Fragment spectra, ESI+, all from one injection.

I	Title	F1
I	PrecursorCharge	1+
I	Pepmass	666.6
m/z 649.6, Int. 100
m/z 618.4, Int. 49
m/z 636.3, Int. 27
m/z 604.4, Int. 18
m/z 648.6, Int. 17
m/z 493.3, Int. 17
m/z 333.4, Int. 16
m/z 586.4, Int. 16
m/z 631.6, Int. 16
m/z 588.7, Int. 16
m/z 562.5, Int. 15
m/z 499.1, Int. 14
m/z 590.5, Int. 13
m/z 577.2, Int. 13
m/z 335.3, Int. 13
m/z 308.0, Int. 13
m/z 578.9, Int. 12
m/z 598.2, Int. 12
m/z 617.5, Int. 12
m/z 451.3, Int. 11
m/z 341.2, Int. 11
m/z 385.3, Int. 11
Tentative composition C41H80NO5+. The call may need more than this one scan. Retention 6185 s. CE 35.

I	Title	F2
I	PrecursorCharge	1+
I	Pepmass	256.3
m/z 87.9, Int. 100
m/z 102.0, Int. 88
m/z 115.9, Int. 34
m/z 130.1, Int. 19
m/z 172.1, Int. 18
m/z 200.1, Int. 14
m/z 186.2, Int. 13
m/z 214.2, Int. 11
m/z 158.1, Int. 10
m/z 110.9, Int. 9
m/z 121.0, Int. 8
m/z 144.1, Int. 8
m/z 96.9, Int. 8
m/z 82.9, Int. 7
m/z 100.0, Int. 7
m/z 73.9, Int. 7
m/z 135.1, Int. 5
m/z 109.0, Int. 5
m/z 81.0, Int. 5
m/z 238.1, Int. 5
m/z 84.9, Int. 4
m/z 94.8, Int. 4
Tentative composition C16H34NO+. The call may need more than this one scan. Retention 6267 s. CE 35.

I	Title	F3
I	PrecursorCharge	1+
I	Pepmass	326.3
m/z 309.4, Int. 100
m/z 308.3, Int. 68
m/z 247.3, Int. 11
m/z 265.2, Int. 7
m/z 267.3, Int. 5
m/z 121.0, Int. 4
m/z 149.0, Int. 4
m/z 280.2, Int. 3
Tentative composition C20H40NO2+. The call may need more than this one scan. Retention 6183 s. CE 35.

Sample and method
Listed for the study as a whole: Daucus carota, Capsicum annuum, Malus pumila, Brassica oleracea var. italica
Acquired on: LTQ-FT (Thermo Fisher Scientific)
This injection: tissue: peeled bulb; organism: Allium cepa; isolate: KDRI2022_SE62_KP012
Study: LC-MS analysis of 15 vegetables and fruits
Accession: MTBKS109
